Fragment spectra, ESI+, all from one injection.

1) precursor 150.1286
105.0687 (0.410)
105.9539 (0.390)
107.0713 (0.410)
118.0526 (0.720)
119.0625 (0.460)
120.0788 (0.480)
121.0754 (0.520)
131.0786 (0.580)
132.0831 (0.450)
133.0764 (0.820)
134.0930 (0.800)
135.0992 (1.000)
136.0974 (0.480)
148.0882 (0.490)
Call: Tentative composition C10H16N+. This scan alone may not settle the call. Much of the strong signal is not assigned to this ion. Observed at 12.6 min.

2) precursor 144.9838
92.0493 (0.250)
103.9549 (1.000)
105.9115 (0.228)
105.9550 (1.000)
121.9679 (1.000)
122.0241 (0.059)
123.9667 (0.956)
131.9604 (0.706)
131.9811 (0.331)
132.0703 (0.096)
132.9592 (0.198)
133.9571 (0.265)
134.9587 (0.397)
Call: Likely inorganic or metal-containing ion. Confidence 0.80. Observed at 12.8 min.

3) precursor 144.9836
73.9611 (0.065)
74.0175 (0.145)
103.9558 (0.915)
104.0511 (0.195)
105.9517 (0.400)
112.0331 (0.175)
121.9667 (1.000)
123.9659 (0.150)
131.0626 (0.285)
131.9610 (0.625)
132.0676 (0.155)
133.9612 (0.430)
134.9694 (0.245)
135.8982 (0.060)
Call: Likely inorganic or metal-containing ion. Confidence 0.80. Observed at 10.7 min.

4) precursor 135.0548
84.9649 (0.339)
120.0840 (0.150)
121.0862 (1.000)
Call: Tentative composition C7H7N2O+. Much of the strong signal is not assigned to this ion. Observed at 13.3 min.

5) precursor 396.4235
101.0584 (0.089)
116.1062 (0.121) C6H14NO+
124.0482 (0.091)
125.0210 (0.103)
125.1323 (0.093) C9H17+
132.1019 (0.095)
172.1640 (0.099)
191.0291 (0.134)
194.1003 (0.109)
239.2318 (0.089)
256.2698 (0.109)
284.2932 (1.000) C18H38NO+
286.3037 (0.103)
396.4200 (0.569) C26H54NO+ precursor
Call: Tentative composition C26H54NO+. Confidence 0.65. Observed at 10.5 min.
Ranked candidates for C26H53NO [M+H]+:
  N-octyloctadecanamide, CCCCCCCCCCCCCCCCCC(=O)NCCCCCCCC (0.31)
  16-methyl-N-octylheptadecanamide, CCCCCCCCNC(=O)CCCCCCCCCCCCCCC(C)C (0.06)
  other (0.63)

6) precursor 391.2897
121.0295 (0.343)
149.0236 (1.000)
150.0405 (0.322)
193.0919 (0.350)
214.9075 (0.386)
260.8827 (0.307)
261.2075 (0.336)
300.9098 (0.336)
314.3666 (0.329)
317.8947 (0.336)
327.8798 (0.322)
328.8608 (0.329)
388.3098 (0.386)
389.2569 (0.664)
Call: Tentative composition C24H39O4+. This scan alone may not settle the call. Much of the strong signal is not assigned to this ion. Observed at 13.5 min.

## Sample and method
Listed for the study as a whole: Acropora, Porites
Acquired on: maXis
Study design: Coral holobionts on remote reef islands were sampled along transects across the interface with competing algae or other corals. Samples A to E run from coral, through the interaction zone, into the competitor. The study tests how self versus non-self interactions change the coral metabolome.
Material: coral or algae tissue disc
Extract: 70% methanol
Setting: Malden island
Method: maXis qTOF positive mode
Transect sample: E
Data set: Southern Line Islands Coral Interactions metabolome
